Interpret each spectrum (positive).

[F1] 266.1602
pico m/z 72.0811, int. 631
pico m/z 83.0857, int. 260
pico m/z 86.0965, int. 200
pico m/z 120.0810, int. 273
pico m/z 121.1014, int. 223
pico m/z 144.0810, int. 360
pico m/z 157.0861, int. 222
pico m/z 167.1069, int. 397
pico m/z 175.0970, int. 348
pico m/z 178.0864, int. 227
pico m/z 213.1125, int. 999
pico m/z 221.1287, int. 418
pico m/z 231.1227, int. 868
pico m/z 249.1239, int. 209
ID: Precursor loses H2O + NH3 to 231.1227, C3H9NO2 to 175.0970, C6H12O6 to 86.0965. Ranked ion formulas (unconfirmed): C11H24NO6+, score 0.53. Under C11H24NO6+: main product ions: 231.1227 C11H19O5+, 213.1125 C11H17O4+, 178.0864 C10H12NO2+, 175.0970 C8H15O4+, 167.1069 C10H15O2+, 157.0861 C8H13O3+, 121.1014 C9H13+, 83.0857 C6H11+. Retention 2.6 min.

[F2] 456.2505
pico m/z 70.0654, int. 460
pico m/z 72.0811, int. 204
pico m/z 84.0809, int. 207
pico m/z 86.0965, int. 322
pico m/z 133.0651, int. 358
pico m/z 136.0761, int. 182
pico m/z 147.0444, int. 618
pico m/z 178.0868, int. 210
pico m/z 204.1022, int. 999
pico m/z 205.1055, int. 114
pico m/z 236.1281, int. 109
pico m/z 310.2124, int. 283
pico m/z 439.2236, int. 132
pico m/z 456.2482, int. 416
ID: Precursor loses NH3 to 439.2236. Low-mass fragments fit 136.0761 C8H10NO+, 86.0965 C5H12N+, 84.0809 C5H10N+, 72.0811 C4H10N+, 70.0654 C4H8N+. Ranked ion formulas (unconfirmed): C25H34N3O5+, score 0.24. Retention 2.6 min.

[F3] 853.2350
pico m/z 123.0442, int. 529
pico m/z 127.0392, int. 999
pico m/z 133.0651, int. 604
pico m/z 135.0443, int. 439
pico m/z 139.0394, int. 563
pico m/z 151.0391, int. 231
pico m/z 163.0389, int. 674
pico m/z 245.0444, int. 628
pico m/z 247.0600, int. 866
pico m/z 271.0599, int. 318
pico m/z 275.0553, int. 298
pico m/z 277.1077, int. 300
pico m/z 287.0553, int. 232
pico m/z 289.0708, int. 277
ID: Low-mass fragments fit 139.0394 C7H7O3+, 127.0392 C6H7O3+, 123.0442 C7H7O2+. Retention 3.0 min.

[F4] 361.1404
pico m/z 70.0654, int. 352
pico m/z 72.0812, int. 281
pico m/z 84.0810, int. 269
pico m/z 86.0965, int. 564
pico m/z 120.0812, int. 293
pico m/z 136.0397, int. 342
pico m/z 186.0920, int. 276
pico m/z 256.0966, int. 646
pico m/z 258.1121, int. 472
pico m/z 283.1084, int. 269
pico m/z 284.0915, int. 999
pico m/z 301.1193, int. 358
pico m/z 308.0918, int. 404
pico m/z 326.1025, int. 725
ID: Tentative composition C18H21N2O6+. A better scan would help confirm this. Retention 2.8 min.
Peak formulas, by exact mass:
70.0654 C4H8N+
72.0812 C4H10N+
84.0810 C5H10N+
86.0965 C5H12N+
120.0812 C8H10N+
136.0397 C7H6NO2+
186.0920 C12H12NO+
256.0966 C15H14NO3+
258.1121 C15H16NO3+
283.1084 C16H15N2O3+
284.0915 C16H14NO4+
301.1193 C16H17N2O4+
308.0918 C18H14NO4+
326.1025 C18H16NO5+

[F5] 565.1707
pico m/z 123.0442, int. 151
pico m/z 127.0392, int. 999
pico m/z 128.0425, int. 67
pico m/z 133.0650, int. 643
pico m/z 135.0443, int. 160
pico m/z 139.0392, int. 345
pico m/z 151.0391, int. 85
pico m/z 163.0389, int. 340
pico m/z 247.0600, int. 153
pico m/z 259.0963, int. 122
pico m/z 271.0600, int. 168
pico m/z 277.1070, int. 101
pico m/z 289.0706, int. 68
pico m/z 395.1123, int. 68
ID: Ion C30H29O11+, likely [M+H]+ of C30H28O11; structure open. Retention 3.1 min.
Peak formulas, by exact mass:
123.0442 C7H7O2+
127.0392 C6H7O3+
133.0650 C9H9O+
135.0443 C8H7O2+
139.0392 C7H7O3+
151.0391 C8H7O3+
163.0389 C9H7O3+
247.0600 C13H11O5+
259.0963 C15H15O4+
271.0600 C15H11O5+
277.1070 C15H17O5+
289.0706 C15H13O6+
395.1123 C22H19O7+

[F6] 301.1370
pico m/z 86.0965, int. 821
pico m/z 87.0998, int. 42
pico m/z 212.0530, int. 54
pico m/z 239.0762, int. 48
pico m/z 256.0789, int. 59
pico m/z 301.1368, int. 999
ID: Tentatively Promethazine sulfoxide, CC(CN1c2ccccc2S(=O)c2ccccc21)N(C)C or a related isomer (C17H20N2OS, [M+H]+). Retention 2.7 min.
Structure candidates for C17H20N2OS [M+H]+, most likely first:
0.41 Promethazine sulfoxide, CC(CN1c2ccccc2S(=O)c2ccccc21)N(C)C
0.10 promazine sulfoxide, CN(C)CCCN1c2ccccc2S(=O)c2ccccc21
0.06 CN(C)CCC[N+]1([O-])c2ccccc2Sc2ccccc21
0.43 none of these
Peak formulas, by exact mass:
86.0965 C5H12N+
212.0530 C13H10NS+
256.0789 C15H14NOS+
301.1368 precursor

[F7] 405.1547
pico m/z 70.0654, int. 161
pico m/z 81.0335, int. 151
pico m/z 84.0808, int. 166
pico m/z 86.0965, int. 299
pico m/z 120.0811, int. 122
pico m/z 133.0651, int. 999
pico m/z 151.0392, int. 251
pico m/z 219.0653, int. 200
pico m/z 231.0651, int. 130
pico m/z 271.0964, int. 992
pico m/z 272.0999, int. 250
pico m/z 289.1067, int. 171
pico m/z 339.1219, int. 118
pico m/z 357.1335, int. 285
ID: Low-mass fragments fit 120.0811 C8H10N+, 86.0965 C5H12N+, 84.0808 C5H10N+, 81.0335 C5H5O+, 70.0654 C4H8N+. Retention 2.7 min.

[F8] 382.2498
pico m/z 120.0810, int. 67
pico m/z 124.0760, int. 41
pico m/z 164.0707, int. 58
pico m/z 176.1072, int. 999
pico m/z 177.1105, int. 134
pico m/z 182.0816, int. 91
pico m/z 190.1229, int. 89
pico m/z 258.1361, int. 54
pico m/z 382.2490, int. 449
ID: Low-mass fragments fit 120.0810 C8H10N+. Ranked ion formulas (unconfirmed): C23H32N3O2+, score 0.35. Retention 3.1 min.

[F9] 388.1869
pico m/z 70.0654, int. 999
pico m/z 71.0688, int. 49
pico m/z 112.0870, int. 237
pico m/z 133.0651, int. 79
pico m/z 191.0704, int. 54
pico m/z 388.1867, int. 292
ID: Tentative composition C20H26N3O5+. This ion alone may not settle the call. Retention 3.0 min.
Peak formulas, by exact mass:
70.0654 C4H8N+
112.0870 C5H10N3+
133.0651 C9H9O+
191.0704 C11H11O3+
388.1867 precursor

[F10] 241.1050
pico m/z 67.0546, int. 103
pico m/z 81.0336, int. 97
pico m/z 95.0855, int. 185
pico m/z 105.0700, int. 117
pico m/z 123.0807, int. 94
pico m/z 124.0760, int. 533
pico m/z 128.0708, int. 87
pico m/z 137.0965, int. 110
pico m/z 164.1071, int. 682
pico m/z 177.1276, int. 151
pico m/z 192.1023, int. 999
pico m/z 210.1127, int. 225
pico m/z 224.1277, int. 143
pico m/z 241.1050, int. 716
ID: Low-mass fragments fit 164.1071 C10H14NO+, 124.0760 C7H10NO+, 105.0700 C8H9+, 95.0855 C7H11+, 67.0546 C5H7+. Retention 2.8 min.

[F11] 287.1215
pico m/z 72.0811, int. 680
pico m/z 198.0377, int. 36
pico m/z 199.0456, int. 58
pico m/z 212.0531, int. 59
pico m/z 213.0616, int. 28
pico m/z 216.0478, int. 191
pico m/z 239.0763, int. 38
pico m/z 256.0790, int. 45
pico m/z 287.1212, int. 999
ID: Likely metal adduct ion. Retention 2.8 min.

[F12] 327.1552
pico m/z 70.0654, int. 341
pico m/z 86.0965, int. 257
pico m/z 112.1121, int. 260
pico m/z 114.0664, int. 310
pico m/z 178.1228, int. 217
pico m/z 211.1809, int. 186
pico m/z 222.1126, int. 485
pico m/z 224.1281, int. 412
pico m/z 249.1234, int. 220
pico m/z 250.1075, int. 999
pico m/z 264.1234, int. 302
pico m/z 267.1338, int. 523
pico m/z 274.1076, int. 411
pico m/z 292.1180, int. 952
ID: Tentative composition C15H23N2O6+. Retention 2.7 min.
Peak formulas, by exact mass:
70.0654 C4H8N+
86.0965 C5H12N+
112.1121 C7H14N+
178.1228 C11H16NO+
211.1809 C12H23N2O+
222.1126 C12H16NO3+
224.1281 C12H18NO3+
249.1234 C13H17N2O3+
250.1075 C13H16NO4+
264.1234 C14H18NO4+
267.1338 C13H19N2O4+
274.1076 C15H16NO4+
292.1180 C15H18NO5+

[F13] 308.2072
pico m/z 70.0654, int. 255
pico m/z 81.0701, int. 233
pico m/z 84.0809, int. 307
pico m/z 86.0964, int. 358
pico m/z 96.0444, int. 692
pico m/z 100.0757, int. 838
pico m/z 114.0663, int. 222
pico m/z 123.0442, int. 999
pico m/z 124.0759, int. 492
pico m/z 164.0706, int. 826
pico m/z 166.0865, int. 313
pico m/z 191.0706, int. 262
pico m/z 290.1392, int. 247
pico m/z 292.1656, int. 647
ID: Low-mass fragments fit 114.0663 C4H8N3O+, 100.0757 C5H10NO+, 96.0444 C5H6NO+, 86.0964 C5H12N+, 84.0809 C5H10N+, 81.0701 C6H9+, 70.0654 C4H8N+. Retention 3.0 min.

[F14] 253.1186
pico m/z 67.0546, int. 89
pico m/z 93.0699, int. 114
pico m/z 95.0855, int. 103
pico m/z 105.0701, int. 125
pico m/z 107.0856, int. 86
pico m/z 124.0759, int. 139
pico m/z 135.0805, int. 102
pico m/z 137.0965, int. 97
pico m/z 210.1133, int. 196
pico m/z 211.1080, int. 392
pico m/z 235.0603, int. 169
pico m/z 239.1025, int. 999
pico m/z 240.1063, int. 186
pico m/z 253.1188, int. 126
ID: Tentative composition C12H17N2O4+. Retention 3.0 min.
Peak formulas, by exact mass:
67.0546 C5H7+
93.0699 C7H9+
95.0855 C7H11+
105.0701 C8H9+
107.0856 C8H11+
124.0759 C7H10NO+
135.0805 C9H11O+
137.0965 C9H13O+
210.1133 C11H16NO3+
211.1080 C10H15N2O3+
239.1025 C11H15N2O4+
253.1188 precursor

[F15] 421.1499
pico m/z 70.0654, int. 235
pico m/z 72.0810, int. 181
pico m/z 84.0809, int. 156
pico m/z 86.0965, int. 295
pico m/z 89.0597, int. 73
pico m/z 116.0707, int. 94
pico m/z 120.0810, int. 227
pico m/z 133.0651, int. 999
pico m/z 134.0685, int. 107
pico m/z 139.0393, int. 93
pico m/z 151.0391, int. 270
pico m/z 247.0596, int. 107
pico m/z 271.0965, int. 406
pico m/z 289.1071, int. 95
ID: Low-mass fragments fit 139.0393 C7H7O3+, 120.0810 C8H10N+, 116.0707 C5H10NO2+, 89.0597 C4H9O2+, 86.0965 C5H12N+, 84.0809 C5H10N+, 72.0810 C4H10N+, 70.0654 C4H8N+. Ranked ion formulas (unconfirmed): C22H21N4O5+, score 0.09. Retention 2.7 min.

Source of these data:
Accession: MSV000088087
